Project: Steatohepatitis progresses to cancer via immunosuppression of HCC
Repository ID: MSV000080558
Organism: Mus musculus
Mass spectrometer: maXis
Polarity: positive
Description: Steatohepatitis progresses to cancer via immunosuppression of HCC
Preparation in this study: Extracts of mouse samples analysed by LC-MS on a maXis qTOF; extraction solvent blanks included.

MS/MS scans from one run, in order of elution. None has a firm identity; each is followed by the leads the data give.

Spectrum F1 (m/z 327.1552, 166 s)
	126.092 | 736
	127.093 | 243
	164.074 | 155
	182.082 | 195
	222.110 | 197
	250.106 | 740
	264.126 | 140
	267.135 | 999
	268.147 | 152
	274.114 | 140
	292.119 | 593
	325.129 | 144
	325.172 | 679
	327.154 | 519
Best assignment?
Best ion formula, uncertain: C15H23N2O6+. A better scan would help confirm this.

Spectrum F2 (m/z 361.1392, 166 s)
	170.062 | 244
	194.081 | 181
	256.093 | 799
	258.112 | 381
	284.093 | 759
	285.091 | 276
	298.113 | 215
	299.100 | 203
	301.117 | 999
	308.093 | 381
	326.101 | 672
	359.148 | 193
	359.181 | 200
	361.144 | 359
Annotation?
Best ion formula, uncertain: C18H21N2O6+. Confidence 0.81.
Peak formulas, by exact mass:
- 326.101 C18H16NO5+ (loss of H2O + NH3)
- 308.093 C18H14NO4+ (loss of 2 H2O + NH3)
- 301.117 C16H17N2O4+ (loss of C2H4O2)
- 284.093 C16H14NO4+ (loss of C2H7NO2)
- 258.112 C15H16NO3+ (loss of C3H5NO3)
- 256.093 C12H16O6+•
- 194.081 C10H12NO3+ (loss of C8H9NO3)

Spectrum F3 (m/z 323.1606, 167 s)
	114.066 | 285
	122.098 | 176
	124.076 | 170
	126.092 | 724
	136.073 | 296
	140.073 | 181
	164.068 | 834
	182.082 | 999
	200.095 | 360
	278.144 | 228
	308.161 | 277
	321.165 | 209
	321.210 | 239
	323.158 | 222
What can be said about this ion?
Best ion formula, uncertain: C16H23N2O5+. A better scan would help confirm this.

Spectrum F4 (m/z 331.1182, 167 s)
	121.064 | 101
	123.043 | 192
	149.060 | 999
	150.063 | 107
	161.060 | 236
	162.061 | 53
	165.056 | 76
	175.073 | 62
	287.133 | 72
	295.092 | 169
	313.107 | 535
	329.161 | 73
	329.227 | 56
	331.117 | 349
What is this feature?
The ion is C18H19O6+. A better scan would help confirm this. Confidence 0.94.
Peak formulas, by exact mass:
- 331.117 C18H19O6+ (precursor)
- 313.107 C18H17O5+ (loss of H2O)
- 161.060 C10H9O2+ (loss of C8H10O4)
- 149.060 C9H9O2+ (loss of C9H10O4)
- 121.064 C8H9O+

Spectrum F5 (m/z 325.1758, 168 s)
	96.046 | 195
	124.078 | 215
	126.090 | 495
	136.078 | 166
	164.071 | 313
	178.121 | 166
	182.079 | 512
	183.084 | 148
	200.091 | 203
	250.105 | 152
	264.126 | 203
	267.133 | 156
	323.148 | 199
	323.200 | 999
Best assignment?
Best ion formula, uncertain: C16H25N2O5+. A better scan would help confirm this. Some main peaks are unassigned, so the spectrum may be mixed.

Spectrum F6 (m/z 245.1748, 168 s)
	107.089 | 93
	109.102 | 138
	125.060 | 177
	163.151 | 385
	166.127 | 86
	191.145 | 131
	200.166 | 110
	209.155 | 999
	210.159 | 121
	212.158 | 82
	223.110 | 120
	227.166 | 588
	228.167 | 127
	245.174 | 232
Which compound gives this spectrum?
Best ion formula, uncertain: C13H25O4+.

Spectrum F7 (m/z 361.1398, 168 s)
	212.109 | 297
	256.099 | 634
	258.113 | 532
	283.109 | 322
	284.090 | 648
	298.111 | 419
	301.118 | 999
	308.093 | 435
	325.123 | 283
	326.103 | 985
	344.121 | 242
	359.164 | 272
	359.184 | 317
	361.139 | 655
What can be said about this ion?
Best ion formula, uncertain: C18H21N2O6+.

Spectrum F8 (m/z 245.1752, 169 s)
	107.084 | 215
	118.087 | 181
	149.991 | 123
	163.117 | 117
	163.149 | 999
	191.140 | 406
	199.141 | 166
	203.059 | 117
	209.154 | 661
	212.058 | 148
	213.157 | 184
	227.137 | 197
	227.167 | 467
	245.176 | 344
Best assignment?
Best ion formula, uncertain: C13H25O4+.

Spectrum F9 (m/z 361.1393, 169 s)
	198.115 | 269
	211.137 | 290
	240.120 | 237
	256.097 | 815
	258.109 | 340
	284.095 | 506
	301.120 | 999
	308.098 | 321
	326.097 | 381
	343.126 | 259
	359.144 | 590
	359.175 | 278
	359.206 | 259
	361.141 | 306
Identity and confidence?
Best ion formula, uncertain: C18H21N2O6+. A better scan would help confirm this.

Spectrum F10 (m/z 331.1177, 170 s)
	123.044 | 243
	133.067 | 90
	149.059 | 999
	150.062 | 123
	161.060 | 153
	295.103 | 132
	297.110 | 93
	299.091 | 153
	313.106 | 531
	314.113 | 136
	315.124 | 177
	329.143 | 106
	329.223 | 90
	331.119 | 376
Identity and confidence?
C18H19O6+; most likely C18H18O6 as [M+H]+. No structure assigned. Confidence 0.80.
Peak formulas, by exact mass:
- 331.119 C18H19O6+ (precursor)
- 314.113 C18H18O5+•
- 313.106 C18H17O5+ (loss of H2O)
- 299.091 C17H15O5+ (loss of CH4O)
- 161.060 C10H9O2+ (loss of C8H10O4)
- 149.059 C9H9O2+ (loss of C9H10O4)
- 123.044 C7H7O2+

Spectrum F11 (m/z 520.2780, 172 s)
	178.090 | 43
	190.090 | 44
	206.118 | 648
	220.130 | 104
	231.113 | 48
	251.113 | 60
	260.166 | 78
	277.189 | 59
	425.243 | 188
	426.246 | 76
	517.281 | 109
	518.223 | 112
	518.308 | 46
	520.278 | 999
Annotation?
No confident formula. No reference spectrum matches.

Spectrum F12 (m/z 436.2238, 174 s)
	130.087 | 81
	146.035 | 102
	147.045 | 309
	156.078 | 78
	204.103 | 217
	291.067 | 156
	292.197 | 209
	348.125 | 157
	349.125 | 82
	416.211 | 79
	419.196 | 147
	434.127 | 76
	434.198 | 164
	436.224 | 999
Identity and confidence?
Best ion formula, uncertain: C25H30N3O4+. A better scan would help confirm this.

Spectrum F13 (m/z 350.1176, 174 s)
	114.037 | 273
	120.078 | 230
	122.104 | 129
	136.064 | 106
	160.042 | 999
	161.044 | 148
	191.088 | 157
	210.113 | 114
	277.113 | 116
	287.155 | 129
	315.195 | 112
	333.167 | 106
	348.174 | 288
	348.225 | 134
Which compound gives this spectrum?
[M+H]+ of C16H19N3O4S; a weak lead is Ampicillin, CC1(C)SC2C(NC(=O)C(N)c3ccccc3)C(=O)N2C1C(=O)O or something close to it. Confidence 0.61.
Peak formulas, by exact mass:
- 277.113 C15H19NO2S+•
- 210.113 C11H16NO3+ (loss of C5H4N2OS)
- 191.088 C12H15S+ (loss of C4H5N3O4)
- 160.042 C6H10NO2S+ (loss of C10H10N2O2)
- 114.037 C5H8NS+
Chance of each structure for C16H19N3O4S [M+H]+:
- Ampicillin, CC1(C)SC2C(NC(=O)C(N)c3ccccc3)C(=O)N2C1C(=O)O 0.61
- other 0.39

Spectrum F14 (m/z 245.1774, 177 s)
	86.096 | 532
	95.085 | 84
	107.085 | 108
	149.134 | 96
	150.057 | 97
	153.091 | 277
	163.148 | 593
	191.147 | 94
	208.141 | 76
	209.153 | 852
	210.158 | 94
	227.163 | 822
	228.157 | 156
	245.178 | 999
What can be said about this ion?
Low-mass fragments fit 95.085 C7H11+, 86.096 C5H12N+. Often a marker: 86.096 (leucine or isoleucine immonium); isomers are possible. No confident formula. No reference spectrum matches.

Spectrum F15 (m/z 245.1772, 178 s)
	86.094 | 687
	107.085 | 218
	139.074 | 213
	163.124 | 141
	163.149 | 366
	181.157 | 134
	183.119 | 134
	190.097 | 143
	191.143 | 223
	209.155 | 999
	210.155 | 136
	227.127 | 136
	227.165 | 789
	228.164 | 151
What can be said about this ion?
Losses from the precursor: 2 H2O to 209.155. No confident formula. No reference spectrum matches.

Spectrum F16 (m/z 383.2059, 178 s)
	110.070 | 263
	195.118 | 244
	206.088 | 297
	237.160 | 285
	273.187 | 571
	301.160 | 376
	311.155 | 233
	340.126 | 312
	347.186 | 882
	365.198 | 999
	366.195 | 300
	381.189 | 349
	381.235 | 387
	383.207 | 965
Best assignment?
No confident formula. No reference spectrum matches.

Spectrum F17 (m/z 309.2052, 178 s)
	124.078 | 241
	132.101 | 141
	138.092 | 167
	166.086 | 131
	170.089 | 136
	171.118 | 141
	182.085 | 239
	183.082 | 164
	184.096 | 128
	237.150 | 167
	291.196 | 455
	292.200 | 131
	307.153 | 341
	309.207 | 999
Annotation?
Best ion formula, uncertain: C18H29O4+. The call may need more than this one scan.

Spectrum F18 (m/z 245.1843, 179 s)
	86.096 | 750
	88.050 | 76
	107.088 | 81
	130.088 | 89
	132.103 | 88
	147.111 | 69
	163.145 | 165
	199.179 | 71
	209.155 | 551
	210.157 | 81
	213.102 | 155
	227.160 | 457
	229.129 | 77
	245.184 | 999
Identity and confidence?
Low-mass fragments fit 86.096 C5H12N+. Often a marker: 86.096 (leucine or isoleucine immonium); isomers are possible. No confident formula. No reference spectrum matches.

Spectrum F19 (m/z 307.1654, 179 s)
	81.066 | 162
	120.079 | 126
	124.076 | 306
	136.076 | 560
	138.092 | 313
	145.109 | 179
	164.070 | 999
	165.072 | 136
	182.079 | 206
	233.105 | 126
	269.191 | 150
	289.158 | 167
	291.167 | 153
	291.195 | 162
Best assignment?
Best ion formula, uncertain: C16H23N2O4+. Confidence 0.90.
Peak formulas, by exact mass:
- 233.105 C13H15NO3+•
- 164.070 C9H10NO2+ (loss of C7H13NO2)
- 138.092 C8H12NO+ (loss of C8H11NO3)
- 136.076 C8H10NO+ (loss of C8H13NO3)
- 124.076 C7H10NO+ (loss of C9H13NO3)

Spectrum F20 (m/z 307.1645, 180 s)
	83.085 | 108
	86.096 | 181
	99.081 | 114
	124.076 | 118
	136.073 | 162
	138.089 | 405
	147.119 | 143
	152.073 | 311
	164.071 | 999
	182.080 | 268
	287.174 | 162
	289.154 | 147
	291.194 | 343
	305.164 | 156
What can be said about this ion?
Best ion formula, uncertain: C16H23N2O4+. A better scan would help confirm this.

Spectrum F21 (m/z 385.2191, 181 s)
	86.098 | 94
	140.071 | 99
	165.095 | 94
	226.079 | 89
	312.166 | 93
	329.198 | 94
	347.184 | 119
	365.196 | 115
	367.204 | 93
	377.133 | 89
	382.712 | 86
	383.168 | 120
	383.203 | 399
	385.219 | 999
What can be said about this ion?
Low-mass fragments fit 140.071 C7H10NO2+. No confident formula. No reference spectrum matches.

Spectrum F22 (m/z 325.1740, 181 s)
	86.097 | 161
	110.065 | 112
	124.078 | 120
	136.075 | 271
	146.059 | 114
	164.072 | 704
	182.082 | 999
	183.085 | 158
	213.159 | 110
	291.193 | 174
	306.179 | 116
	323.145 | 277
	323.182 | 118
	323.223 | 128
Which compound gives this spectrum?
Best ion formula, uncertain: C16H25N2O5+. Another ion of the same compound would help confirm this.

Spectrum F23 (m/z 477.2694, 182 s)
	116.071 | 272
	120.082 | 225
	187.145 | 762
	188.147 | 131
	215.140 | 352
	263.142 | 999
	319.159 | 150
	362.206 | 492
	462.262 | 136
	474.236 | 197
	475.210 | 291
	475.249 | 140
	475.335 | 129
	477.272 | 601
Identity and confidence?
Best ion formula, uncertain: C24H37N4O6+. A better scan would help confirm this.

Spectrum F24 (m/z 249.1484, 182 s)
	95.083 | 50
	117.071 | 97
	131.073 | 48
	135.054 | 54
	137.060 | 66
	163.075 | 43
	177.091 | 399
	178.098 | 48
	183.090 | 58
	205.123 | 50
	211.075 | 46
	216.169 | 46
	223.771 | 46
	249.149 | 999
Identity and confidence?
The ion is C15H21O3+.

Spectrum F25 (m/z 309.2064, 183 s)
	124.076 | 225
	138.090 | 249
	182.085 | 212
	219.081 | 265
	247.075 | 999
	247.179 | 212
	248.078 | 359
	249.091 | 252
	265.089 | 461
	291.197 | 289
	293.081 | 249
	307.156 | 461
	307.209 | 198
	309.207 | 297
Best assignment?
No confident formula. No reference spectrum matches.

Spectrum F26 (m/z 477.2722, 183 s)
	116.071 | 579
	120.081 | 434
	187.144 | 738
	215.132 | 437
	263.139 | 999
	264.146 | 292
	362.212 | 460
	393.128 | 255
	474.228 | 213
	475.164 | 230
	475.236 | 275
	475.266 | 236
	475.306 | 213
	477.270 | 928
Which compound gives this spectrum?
Best ion formula, uncertain: C24H37N4O6+. A better scan would help confirm this.

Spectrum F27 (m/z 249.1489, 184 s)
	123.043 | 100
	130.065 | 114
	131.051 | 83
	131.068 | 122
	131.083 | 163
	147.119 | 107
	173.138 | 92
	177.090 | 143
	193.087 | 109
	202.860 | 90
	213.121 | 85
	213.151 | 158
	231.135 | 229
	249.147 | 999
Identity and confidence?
Best ion formula, uncertain: C15H21O3+.

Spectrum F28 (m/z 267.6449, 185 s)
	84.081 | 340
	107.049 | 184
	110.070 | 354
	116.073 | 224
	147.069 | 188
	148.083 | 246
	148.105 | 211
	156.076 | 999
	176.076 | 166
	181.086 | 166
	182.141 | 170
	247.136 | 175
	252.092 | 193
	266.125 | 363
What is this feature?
No confident formula. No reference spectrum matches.

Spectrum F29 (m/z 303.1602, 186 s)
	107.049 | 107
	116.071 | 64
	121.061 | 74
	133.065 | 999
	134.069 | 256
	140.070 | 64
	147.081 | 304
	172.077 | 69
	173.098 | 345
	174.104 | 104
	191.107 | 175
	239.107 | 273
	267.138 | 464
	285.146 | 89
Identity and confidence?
[M+H]+ of C18H22O4; best candidate, uncertain: Enterodiol, OCC(Cc1cccc(O)c1)C(CO)Cc1cccc(O)c1. A better scan would help confirm this. Confidence 0.50.
Peak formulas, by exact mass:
- 267.138 C18H19O2+ (loss of 2 H2O)
- 239.107 C16H15O2+ (loss of C2H8O2)
- 191.107 C12H15O2+ (loss of C6H8O2)
- 147.081 C10H11O+ (loss of C8H12O3)
- 133.065 C9H9O+ (loss of C9H14O3)
- 107.049 C7H7O+ (loss of C11H16O3)
Chance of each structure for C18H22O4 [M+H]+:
- Enterodiol, OCC(Cc1cccc(O)c1)C(CO)Cc1cccc(O)c1 0.50
- other 0.50
